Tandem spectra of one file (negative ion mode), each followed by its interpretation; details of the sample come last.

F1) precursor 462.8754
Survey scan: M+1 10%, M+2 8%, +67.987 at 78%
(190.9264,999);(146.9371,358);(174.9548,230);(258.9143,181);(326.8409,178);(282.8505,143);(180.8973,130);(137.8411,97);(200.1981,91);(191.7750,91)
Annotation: Likely inorganic or metal-containing ion. Estimated probability 0.80. It comes off at 698 s. Collision energy 25.

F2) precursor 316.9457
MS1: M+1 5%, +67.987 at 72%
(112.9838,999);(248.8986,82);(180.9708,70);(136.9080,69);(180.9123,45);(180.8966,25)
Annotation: Likely inorganic or metal-containing ion. Estimated probability 0.80. It comes off at 698 s. Collision energy 25.

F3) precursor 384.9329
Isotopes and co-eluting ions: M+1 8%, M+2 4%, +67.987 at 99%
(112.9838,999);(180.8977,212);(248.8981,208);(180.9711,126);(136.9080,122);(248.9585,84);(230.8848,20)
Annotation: Likely inorganic or metal-containing ion. Estimated probability 0.80. It comes off at 698 s. Collision energy 25.

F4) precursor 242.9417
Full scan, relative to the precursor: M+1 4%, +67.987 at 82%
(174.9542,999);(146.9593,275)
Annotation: Likely inorganic or metal-containing ion. Estimated probability 0.80. It comes off at 699 s. Collision energy 25.

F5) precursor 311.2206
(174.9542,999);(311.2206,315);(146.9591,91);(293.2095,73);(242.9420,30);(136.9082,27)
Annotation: Ion formula probably C18H31O4-. Some main peaks are unassigned, so the spectrum may be mixed. The spectrum may be mixed. It comes off at 699 s. Collision energy 25.

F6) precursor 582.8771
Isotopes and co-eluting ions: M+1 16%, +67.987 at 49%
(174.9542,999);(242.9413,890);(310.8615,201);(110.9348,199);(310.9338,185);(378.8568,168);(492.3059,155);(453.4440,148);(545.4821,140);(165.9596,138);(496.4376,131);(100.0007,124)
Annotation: Likely inorganic or metal-containing ion. Estimated probability 0.80. It comes off at 699 s. Collision energy 25.

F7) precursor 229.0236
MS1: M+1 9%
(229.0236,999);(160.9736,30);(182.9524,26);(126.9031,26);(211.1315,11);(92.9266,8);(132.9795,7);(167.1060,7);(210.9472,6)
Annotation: Likely inorganic or metal-containing ion. Estimated probability 0.80. It comes off at 699 s. Collision energy 25.

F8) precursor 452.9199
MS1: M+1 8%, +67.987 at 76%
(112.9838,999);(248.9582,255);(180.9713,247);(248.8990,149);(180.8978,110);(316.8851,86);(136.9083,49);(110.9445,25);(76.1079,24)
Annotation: Likely inorganic or metal-containing ion. Estimated probability 0.80. It comes off at 700 s. Collision energy 25.

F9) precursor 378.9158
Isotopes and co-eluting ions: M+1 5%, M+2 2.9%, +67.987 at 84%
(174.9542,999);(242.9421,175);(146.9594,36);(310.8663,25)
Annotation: Likely inorganic or metal-containing ion. Estimated probability 0.80. It comes off at 700 s. Collision energy 25.

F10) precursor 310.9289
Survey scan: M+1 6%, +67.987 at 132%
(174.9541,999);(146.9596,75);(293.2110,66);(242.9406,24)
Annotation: Likely inorganic or metal-containing ion. Estimated probability 0.80. It comes off at 700 s. Collision energy 25.

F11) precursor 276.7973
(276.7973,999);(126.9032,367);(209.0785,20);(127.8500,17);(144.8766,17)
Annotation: Likely inorganic or metal-containing ion. Estimated probability 0.65. It comes off at 700 s. Collision energy 25.

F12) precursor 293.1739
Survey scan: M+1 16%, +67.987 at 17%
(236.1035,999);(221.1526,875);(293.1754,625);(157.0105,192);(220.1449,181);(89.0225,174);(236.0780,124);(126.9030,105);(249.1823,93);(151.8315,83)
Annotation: Formula candidates: C17H25O4- (score 0.88, explains 53%). It comes off at 701 s. Collision energy 25.

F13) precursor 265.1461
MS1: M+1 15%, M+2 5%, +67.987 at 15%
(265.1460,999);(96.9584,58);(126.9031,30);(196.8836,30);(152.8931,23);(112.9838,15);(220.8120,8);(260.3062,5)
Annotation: Likely inorganic or metal-containing ion. Estimated probability 0.80. It comes off at 701 s. Collision energy 25.

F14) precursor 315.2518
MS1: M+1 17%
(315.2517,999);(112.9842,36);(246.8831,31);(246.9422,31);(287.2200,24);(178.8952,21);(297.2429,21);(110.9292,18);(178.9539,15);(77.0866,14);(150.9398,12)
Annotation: Ion formula probably C18H35O4-. A better scan would help confirm this. It comes off at 701 s. Collision energy 25.

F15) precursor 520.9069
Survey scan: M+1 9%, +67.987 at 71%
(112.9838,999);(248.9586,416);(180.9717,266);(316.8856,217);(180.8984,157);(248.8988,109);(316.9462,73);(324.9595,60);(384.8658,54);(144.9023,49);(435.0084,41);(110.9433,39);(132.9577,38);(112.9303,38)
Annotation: Likely inorganic or metal-containing ion. Estimated probability 0.80. It comes off at 701 s. Collision energy 25.

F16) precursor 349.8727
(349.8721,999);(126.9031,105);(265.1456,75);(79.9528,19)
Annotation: Likely inorganic or metal-containing ion. A better scan would help confirm this. Estimated probability 0.78. It comes off at 702 s. Collision energy 25.

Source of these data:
Organism or sample type: Mus musculus
Acquired on: Thermo Q Exactive Plus Orbitrap
Time: 16 weeks
Genotype: LBP overexpression knock-in (LBP KI/KI)
Treatment: high-fat diet
Method: negative mode, reversed phase C18
Material: liver
Run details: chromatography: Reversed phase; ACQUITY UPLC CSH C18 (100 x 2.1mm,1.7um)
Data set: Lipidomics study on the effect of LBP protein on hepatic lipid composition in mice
